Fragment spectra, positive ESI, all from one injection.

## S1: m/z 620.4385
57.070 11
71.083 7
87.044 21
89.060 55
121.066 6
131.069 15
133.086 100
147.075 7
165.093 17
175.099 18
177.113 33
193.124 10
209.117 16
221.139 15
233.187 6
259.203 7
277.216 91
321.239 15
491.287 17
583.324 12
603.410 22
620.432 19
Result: Tentatively CCCCCCCCc1ccc(OCCOCCOCCOCCOCCOCCOCCOCCOCCO)cc1 or a related isomer (C32H58O10, [M+NH4]+). Class: Benzene and substituted derivatives. RT = 997 s.
Structure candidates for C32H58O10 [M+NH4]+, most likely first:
  Igepal CA, CC(C)(C)CC(C)(C)c1ccc(OCCOCCOCCOCCOCCOCCOCCOCCOCCO)cc1: 30%
  CCCCCCCCc1ccc(OCCOCCOCCOCCOCCOCCOCCOCCOCCO)cc1: 14%
  not listed: 56%
Peaks:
  57.070: C4H9+
  87.044: C4H7O2+
  89.060: C4H9O2+
  131.069: C6H11O3+
  133.086: C6H13O3+
  175.099: C11H13NO+•
  177.113: C8H17O4+
  209.117: C12H17O3+
  221.139: C10H21O5+
  277.216: C18H29O2+
  603.410: C32H59O10+
  620.432: C32H62NO10+ precursor

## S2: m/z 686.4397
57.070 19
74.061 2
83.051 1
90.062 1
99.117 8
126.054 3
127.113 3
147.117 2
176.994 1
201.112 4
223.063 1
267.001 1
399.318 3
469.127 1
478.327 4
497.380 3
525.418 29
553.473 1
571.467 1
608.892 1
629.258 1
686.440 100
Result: Unassigned. RT = 1018 s

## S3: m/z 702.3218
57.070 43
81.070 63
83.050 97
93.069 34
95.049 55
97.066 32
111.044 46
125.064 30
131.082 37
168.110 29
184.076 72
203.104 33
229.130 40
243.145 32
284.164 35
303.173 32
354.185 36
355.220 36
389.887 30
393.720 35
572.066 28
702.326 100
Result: No annotation. RT = 1083 s

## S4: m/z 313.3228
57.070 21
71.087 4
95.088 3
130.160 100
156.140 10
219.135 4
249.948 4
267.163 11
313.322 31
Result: Ion formula C19H41N2O+; adduct and structure open. This scan alone may not settle the call. RT = 1066 s

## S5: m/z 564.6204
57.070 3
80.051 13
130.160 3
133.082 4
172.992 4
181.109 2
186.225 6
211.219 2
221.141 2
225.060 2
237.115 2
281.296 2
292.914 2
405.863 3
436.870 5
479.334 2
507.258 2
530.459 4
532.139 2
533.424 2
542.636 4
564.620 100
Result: Not annotated. RT = 1029 s

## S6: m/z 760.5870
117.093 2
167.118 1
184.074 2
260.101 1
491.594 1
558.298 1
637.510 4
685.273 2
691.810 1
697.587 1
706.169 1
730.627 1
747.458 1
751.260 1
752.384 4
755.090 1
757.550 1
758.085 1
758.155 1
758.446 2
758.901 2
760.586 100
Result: Best ion formula, uncertain: C42H83NO8P+. RT = 898 s

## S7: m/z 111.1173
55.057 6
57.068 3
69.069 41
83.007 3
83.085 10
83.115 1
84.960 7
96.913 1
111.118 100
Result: Best ion formula, uncertain: C8H15+. This spectrum alone may not be enough to confirm it. RT = 904 s.
Structure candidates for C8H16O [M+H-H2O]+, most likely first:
  Octanal, CCCCCCCC=O: 14%
  1-Octen-3-ol, C=CC(O)CCCCC: 7%
  2-Octanone, CCCCCCC(C)=O: 4%
  not listed: 75%
Peaks:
  69.069: C5H9+
  83.085: C6H11+
  111.118: C8H15+ precursor

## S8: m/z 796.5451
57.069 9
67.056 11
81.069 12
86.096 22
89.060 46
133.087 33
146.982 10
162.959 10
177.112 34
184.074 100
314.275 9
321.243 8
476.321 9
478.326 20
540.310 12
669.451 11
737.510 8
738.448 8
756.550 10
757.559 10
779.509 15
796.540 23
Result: Not annotated. RT = 1002 s

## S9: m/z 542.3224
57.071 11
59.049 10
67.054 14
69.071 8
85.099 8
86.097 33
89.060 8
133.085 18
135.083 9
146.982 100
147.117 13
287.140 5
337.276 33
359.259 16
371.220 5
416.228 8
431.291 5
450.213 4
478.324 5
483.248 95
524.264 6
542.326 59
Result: Precursor loses C3H9N to 483.248. RT = 1025 s

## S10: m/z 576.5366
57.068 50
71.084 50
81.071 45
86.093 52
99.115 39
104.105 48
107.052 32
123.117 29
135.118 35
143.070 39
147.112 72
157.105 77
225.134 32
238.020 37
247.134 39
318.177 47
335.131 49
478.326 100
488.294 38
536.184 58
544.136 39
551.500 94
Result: Unassigned. RT = 1080 s

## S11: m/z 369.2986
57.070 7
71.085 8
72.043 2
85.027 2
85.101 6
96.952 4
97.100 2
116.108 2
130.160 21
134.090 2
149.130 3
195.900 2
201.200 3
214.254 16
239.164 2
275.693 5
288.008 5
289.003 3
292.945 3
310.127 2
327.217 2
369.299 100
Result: No annotation. RT = 919 s

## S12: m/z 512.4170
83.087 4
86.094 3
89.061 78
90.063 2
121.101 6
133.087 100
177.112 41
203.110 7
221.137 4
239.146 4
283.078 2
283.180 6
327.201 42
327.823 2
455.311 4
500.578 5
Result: Best ion formula, uncertain: C26H58NO8+. This spectrum alone may not be enough to confirm it. RT = 1037 s

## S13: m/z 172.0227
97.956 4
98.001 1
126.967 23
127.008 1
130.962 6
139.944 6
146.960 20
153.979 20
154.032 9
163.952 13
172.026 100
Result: Reads as inorganic or metal-containing ion. RT = 1103 s

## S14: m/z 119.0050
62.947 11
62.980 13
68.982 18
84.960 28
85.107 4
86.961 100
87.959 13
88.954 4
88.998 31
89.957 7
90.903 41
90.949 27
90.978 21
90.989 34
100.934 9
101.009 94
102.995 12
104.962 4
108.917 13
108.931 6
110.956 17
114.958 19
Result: Reads as inorganic or metal-containing ion. RT = 1112 s

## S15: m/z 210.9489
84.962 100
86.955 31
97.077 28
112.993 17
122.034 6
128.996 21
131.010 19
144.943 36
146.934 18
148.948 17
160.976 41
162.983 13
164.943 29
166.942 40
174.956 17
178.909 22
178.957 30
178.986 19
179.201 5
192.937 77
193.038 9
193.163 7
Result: Reads as inorganic or metal-containing ion. RT = 1094 s

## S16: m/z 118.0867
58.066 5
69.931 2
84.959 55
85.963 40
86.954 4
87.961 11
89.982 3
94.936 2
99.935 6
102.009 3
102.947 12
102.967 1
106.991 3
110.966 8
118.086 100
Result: Reads as inorganic or metal-containing ion. RT = 1128 s

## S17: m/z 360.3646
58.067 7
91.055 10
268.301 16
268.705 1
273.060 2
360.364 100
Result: Ion formula C25H46N+; adduct and structure open. This scan alone may not settle the call. RT = 965 s

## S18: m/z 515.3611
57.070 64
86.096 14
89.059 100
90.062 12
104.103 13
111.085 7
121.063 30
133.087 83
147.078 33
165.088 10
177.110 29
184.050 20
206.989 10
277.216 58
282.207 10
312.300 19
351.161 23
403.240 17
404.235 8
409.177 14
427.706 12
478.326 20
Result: No confident match or formula. RT = 998 s

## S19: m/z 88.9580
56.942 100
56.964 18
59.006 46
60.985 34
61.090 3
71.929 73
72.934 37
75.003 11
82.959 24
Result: Reads as inorganic or metal-containing ion. RT = 1089 s

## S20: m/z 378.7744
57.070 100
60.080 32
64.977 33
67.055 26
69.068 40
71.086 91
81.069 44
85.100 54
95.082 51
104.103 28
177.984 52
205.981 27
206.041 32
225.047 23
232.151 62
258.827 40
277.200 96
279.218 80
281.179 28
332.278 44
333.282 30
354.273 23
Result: No annotation. RT = 1082 s

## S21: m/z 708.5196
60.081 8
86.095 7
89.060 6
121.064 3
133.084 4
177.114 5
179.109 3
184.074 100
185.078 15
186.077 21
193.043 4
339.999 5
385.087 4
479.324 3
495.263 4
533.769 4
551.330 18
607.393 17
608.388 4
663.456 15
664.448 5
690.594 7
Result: Precursor loses C2H7N to 663.456. RT = 960 s

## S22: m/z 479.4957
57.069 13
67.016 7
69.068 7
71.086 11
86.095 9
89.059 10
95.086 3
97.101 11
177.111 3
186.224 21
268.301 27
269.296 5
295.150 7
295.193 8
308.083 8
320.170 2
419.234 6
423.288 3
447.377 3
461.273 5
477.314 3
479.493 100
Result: Best ion formula, uncertain: C31H63N2O+. RT = 936 s

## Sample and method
Species: Mus musculus
Acquired on: 6545 Q-TOF LC/MS
Study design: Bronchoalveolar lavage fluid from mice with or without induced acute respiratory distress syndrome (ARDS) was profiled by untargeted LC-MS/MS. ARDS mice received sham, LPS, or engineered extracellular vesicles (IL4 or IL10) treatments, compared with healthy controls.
Extract: chloroform-methanol-water (1:3:1)
Health: ARDS
Material: bronchoalveolar lavage fluid
Treatment: ARDS, engineered EVs (IL4)
Latitude and longitude as deposited: 40.00 N, 83.02 W
Title: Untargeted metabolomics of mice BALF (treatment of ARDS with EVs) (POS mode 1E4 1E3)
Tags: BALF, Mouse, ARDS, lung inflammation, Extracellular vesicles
